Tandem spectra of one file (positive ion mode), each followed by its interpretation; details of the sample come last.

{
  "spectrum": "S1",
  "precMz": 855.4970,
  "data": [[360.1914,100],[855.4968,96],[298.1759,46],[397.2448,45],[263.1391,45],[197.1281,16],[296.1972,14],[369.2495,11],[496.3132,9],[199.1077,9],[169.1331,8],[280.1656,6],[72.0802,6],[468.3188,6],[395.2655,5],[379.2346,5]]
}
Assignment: Tentatively CC(C)C(NC(=O)C(NC(=O)C1CCCN1C(=O)C(N)C(C)O)C(C)C)C(=O)NC(C(=O)N1CCCC1C(=O)N1CCCC1C(=O)NC(Cc1ccccc1)C(=O)O)C(C)C or a related isomer (C43H66N8O10, [M+H]+). Likely class: Polypeptides. (p = 0.63). Eluted at 376 s.
Possible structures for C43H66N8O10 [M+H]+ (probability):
CC(C)C(NC(=O)C(NC(=O)C1CCCN1C(=O)C(N)C(C)O)C(C)C)C(=O)NC(C(=O)N1CCCC1C(=O)N1CCCC1C(=O)NC(Cc1ccccc1)C(=O)O)C(C)C 0.63
something else 0.37
Peak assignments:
72.0802: C4H10N+
169.1331: C9H17N2O+
197.1281: C10H17N2O2+
199.1077: C9H15N2O3+
263.1391: C14H19N2O3+
280.1656: C14H22N3O3+
855.4968: precursor

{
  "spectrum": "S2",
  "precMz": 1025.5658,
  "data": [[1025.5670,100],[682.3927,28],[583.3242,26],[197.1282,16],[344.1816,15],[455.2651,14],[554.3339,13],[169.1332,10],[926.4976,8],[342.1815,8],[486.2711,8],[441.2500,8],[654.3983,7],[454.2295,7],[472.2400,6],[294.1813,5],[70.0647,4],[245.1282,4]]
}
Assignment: Tentative composition C50H77N10O13+. (p = 0.52). Eluted at 376 s.
Peak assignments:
70.0647: C4H8N+
169.1332: C9H17N2O+
197.1282: C10H17N2O2+
245.1282: C14H17N2O2+
294.1813: C15H24N3O3+
926.4976: C45H68N9O12+ (loss of C5H9NO)
1025.5670: precursor

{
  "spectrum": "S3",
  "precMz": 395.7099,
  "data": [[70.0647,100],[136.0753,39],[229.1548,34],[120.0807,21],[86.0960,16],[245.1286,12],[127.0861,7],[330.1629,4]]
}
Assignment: Small ions: 120.0807 C8H10N+, 86.0960 C5H12N+, 70.0647 C4H8N+. Commonly read as 120.0807 (phenylalanine immonium), 86.0960 (leucine or isoleucine immonium), 70.0647 (proline immonium), though other structures fit. Eluted at 376 s.

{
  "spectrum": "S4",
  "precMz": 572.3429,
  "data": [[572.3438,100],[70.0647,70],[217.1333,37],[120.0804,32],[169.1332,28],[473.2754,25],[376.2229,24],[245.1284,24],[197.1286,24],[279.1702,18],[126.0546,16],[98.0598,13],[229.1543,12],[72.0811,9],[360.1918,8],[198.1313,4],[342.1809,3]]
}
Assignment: Tentatively CC(C)CC(NC(=O)C(Cc1ccccc1)NC(=O)C1CCCN1C(=O)C1CCCN1C(=O)C(N)C(C)C)C(=O)O or a related isomer (C30H45N5O6, [M+H]+). Likely class: Polypeptides. (p = 0.61). Eluted at 377 s.
Possible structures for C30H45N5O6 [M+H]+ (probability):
CC(C)CC(NC(=O)C(Cc1ccccc1)NC(=O)C1CCCN1C(=O)C1CCCN1C(=O)C(N)C(C)C)C(=O)O 0.61
something else 0.39
Peak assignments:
70.0647: C4H8N+
72.0811: C4H10N+
98.0598: C5H8NO+
120.0804: C8H10N+
126.0546: C6H8NO2+
169.1332: C9H17N2O+
197.1286: C10H17N2O2+
217.1333: C13H17N2O+
229.1543: C11H21N2O3+
245.1284: C14H17N2O2+
279.1702: C15H23N2O3+
342.1809: C19H24N3O3+
360.1918: C19H26N3O4+
473.2754: C25H37N4O5+ (loss of C5H9NO)
572.3438: precursor

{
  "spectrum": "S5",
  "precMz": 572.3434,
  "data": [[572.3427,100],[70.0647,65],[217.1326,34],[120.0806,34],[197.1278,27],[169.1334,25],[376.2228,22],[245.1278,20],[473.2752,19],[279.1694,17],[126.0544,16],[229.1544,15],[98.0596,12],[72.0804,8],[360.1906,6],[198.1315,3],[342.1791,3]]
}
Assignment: Tentatively CC(C)CC(NC(=O)C(Cc1ccccc1)NC(=O)C1CCCN1C(=O)C1CCCN1C(=O)C(N)C(C)C)C(=O)O or a related isomer (C30H45N5O6, [M+H]+). Likely class: Polypeptides. (p = 0.61). Eluted at 378 s.
Possible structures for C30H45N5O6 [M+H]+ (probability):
CC(C)CC(NC(=O)C(Cc1ccccc1)NC(=O)C1CCCN1C(=O)C1CCCN1C(=O)C(N)C(C)C)C(=O)O 0.61
something else 0.39
Peak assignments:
70.0647: C4H8N+
72.0804: C4H10N+
98.0596: C5H8NO+
120.0806: C8H10N+
126.0544: C6H8NO2+
169.1334: C9H17N2O+
197.1278: C10H17N2O2+
217.1326: C13H17N2O+
229.1544: C11H21N2O3+
245.1278: C14H17N2O2+
279.1694: C15H23N2O3+
473.2752: C25H37N4O5+ (loss of C5H9NO)
572.3427: precursor

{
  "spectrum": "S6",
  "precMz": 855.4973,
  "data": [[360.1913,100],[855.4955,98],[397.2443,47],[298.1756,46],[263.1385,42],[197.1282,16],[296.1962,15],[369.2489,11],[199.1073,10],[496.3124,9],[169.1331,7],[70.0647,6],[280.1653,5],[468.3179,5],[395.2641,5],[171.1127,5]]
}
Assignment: Tentatively CC(C)C(NC(=O)C(NC(=O)C1CCCN1C(=O)C(N)C(C)O)C(C)C)C(=O)NC(C(=O)N1CCCC1C(=O)N1CCCC1C(=O)NC(Cc1ccccc1)C(=O)O)C(C)C or a related isomer (C43H66N8O10, [M+H]+). (p = 0.63). Eluted at 378 s.
Possible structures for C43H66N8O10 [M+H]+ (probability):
CC(C)C(NC(=O)C(NC(=O)C1CCCN1C(=O)C(N)C(C)O)C(C)C)C(=O)NC(C(=O)N1CCCC1C(=O)N1CCCC1C(=O)NC(Cc1ccccc1)C(=O)O)C(C)C 0.63
something else 0.37
Peak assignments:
70.0647: C4H8N+
169.1331: C9H17N2O+
171.1127: C8H15N2O2+
197.1282: C10H17N2O2+
199.1073: C9H15N2O3+
263.1385: C14H19N2O3+
280.1653: C14H22N3O3+
296.1962: C15H26N3O3+
855.4955: precursor

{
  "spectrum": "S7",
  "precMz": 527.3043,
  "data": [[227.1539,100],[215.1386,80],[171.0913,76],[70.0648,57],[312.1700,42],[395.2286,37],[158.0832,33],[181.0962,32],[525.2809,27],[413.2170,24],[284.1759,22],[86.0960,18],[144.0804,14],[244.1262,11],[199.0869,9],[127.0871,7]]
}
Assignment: Small ions: 86.0960 C5H12N+, 70.0648 C4H8N+. Commonly read as 86.0960 (leucine or isoleucine immonium), 70.0648 (proline immonium), though other structures fit. Eluted at 380 s.

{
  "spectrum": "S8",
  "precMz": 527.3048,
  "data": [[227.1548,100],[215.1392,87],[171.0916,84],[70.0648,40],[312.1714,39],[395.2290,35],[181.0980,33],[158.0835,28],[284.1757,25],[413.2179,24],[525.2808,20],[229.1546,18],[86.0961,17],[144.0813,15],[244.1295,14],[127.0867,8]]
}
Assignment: Small ions: 86.0961 C5H12N+, 70.0648 C4H8N+. Commonly read as 86.0961 (leucine or isoleucine immonium), 70.0648 (proline immonium), though other structures fit. Eluted at 381 s.

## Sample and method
Organism or sample type: Burkholderia multivorans
Acquired on: impact II
Preparation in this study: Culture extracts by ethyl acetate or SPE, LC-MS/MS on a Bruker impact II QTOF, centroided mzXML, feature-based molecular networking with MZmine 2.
Sample: time: 48 h; medium: LB; strain: CF1; extract: solid-phase extraction
Data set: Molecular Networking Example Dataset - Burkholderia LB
Tags: Burkholderia, ornibactin
Accession: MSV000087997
